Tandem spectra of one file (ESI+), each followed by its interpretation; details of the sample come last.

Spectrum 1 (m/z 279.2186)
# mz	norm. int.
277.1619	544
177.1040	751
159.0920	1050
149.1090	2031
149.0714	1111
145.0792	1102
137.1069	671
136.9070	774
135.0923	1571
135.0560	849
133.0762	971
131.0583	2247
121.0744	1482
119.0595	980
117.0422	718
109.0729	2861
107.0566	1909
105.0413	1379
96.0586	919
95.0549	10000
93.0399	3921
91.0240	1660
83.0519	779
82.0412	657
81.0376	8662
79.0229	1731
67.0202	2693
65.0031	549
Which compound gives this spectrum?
By mass alone: 137.1069 C8H13N2+, 133.0762 C8H9N2+, 119.0595 C7H7N2+. tR 5.1 min.

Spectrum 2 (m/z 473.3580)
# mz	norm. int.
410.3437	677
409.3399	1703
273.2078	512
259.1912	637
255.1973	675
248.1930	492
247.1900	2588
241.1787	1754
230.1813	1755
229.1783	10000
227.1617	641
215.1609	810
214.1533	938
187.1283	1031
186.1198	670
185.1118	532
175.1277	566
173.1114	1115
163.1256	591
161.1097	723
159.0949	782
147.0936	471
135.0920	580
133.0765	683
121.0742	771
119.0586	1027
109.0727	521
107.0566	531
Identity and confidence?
Mass differences fit CH2O2 + H2O to 409.3399. By mass alone: 135.0920 C8H11N2+. tR 5.3 min.

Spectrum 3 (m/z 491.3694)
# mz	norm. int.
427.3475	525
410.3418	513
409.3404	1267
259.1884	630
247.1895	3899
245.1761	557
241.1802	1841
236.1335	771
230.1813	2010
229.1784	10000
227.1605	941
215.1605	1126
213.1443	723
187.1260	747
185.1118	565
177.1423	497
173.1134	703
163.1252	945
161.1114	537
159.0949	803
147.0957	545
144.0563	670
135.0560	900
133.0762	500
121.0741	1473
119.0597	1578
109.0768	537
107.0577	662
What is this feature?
By mass alone: 133.0762 C8H9N2+, 119.0597 C7H7N2+, 109.0768 C6H9N2+. tR 4.6 min.

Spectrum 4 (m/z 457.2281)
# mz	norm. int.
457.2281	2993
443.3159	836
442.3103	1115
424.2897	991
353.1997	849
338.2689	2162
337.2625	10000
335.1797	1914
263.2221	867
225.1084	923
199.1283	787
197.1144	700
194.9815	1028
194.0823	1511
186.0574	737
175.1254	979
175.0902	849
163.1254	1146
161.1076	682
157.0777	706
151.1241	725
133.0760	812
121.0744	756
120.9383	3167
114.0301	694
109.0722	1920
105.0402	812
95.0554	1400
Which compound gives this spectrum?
By mass alone: 161.1076 C10H13N2+, 133.0760 C8H9N2+. tR 5.0 min.

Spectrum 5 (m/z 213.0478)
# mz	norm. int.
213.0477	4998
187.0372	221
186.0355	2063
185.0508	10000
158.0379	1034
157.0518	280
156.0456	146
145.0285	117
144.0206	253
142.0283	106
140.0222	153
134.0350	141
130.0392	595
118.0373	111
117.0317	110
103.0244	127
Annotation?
Mass differences fit HCN to 186.0355. tR 3.6 min.

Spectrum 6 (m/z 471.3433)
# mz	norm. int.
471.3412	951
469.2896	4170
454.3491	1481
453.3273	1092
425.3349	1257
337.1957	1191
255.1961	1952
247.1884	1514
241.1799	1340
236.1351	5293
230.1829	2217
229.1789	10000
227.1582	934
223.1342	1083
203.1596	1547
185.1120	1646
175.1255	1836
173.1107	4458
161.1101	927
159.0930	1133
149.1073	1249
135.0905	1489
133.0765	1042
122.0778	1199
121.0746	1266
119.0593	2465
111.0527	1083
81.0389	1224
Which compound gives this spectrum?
By mass alone: 149.1073 C9H13N2+, 133.0765 C8H9N2+. tR 5.0 min.

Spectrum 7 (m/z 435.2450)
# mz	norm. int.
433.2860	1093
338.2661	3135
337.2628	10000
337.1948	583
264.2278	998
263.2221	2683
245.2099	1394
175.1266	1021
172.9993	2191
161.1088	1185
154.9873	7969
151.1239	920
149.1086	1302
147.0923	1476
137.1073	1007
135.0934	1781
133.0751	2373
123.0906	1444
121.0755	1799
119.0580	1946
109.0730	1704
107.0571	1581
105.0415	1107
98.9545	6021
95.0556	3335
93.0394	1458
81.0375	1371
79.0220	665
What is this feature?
By mass alone: 137.1073 C8H13N2+, 121.0755 C7H9N2+. tR 5.1 min.

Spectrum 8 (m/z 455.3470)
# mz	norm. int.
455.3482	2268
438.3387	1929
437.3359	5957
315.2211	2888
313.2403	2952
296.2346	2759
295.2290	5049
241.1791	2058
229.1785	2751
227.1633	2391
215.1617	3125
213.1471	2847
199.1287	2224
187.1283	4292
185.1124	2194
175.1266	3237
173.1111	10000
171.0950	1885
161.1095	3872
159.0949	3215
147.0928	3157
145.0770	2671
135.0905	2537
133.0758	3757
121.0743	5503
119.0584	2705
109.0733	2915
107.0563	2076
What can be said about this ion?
Mass differences fit H2O to 437.3359. By mass alone: 133.0758 C8H9N2+. tR 5.1 min.

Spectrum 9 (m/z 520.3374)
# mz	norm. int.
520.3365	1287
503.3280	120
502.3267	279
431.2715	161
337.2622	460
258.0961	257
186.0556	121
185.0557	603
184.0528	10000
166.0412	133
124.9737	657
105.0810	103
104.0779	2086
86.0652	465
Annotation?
Ranked ion formulas (unconfirmed): C28H46N3O6+, score 0.09. tR 4.9 min.

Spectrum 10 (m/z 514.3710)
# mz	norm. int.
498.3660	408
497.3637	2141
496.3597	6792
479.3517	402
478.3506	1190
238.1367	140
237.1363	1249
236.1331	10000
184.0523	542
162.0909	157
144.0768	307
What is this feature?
Mass differences fit H2O to 496.3597, 2 H2O to 478.3506. tR 4.3 min.

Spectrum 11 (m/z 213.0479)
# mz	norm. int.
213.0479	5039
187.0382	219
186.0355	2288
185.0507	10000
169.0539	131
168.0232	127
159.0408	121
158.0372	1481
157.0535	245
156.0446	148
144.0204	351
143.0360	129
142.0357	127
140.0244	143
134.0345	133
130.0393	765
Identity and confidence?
Mass differences fit HCN to 186.0355. tR 3.5 min.

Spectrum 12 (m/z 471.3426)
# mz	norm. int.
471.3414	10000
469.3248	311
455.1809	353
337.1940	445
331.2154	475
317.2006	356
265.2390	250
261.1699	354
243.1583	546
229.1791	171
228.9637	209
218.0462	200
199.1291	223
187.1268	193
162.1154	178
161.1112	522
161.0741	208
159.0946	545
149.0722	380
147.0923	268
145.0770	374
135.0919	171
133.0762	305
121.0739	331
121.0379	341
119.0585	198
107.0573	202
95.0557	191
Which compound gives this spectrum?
By mass alone: 135.0919 C8H11N2+, 133.0762 C8H9N2+. tR 5.1 min.

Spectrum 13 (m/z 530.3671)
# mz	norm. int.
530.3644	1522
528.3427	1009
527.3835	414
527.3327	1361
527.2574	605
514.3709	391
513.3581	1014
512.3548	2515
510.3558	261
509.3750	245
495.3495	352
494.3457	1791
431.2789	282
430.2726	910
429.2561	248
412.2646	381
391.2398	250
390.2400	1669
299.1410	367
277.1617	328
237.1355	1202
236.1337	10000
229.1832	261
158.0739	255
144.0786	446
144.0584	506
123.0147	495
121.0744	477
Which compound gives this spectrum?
Mass differences fit H2O to 512.3548, 2 H2O to 494.3457. tR 4.0 min.

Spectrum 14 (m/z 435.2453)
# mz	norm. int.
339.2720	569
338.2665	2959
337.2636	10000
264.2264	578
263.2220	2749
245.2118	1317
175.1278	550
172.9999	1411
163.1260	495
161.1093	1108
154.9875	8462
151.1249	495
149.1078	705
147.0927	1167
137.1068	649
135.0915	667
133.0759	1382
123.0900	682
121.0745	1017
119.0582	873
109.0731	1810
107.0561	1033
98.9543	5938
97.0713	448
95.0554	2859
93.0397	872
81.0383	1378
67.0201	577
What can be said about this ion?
By mass alone: 137.1068 C8H13N2+, 135.0915 C8H11N2+, 133.0759 C8H9N2+. tR 5.1 min.

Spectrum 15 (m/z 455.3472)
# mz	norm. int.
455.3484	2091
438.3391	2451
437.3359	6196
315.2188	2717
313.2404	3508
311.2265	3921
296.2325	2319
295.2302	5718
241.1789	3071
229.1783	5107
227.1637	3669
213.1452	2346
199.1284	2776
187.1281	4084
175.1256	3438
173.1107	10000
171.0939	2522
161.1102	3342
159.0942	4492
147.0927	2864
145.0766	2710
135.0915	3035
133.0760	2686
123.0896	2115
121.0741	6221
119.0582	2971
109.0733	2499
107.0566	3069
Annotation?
Mass differences fit H2O to 437.3359. By mass alone: 135.0915 C8H11N2+, 133.0760 C8H9N2+. tR 5.2 min.

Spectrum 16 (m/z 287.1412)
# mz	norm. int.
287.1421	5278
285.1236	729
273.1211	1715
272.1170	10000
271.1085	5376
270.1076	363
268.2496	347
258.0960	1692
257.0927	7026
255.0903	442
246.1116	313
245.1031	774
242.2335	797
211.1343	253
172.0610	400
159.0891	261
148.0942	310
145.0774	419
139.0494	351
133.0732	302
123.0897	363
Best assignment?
Ranked ion formulas (unconfirmed): C14H24O4P+, score 0.49; C16H19N2O3+, score 0.08. tR 4.4 min.

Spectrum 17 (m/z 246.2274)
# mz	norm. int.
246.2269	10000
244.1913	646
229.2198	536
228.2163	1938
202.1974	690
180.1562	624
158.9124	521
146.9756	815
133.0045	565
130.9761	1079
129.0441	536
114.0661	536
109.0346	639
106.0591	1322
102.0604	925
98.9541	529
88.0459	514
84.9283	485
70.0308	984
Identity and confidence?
Mass differences fit H2O to 228.2163. tR 3.8 min.

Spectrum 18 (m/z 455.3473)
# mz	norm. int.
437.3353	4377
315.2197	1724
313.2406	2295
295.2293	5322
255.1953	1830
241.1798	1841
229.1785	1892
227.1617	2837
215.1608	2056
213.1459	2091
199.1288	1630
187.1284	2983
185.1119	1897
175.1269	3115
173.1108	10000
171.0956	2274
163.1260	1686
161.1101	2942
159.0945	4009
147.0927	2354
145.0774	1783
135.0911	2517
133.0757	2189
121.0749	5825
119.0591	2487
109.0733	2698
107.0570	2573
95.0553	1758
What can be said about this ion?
Mass differences fit H2O to 437.3353. By mass alone: 135.0911 C8H11N2+, 133.0757 C8H9N2+. tR 5.2 min.

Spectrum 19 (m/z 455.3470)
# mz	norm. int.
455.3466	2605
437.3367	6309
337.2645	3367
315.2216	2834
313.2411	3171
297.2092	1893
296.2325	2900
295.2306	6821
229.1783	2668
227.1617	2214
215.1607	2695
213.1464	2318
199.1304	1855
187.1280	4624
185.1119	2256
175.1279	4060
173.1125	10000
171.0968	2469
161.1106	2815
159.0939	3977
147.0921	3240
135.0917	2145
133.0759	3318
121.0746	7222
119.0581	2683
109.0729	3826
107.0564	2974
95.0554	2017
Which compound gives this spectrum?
Mass differences fit H2O to 437.3367. By mass alone: 147.0921 C9H11N2+, 135.0917 C8H11N2+, 133.0759 C8H9N2+. tR 5.1 min.

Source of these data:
Organism or sample type: Tricholoma dulciolens
MS platform: impact HD
Setting: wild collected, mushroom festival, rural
Extract: methanol
Material: mushroom fruiting body tissue
Dataset: Mount Pisgah Mushrooms 2019 Samples
Accession: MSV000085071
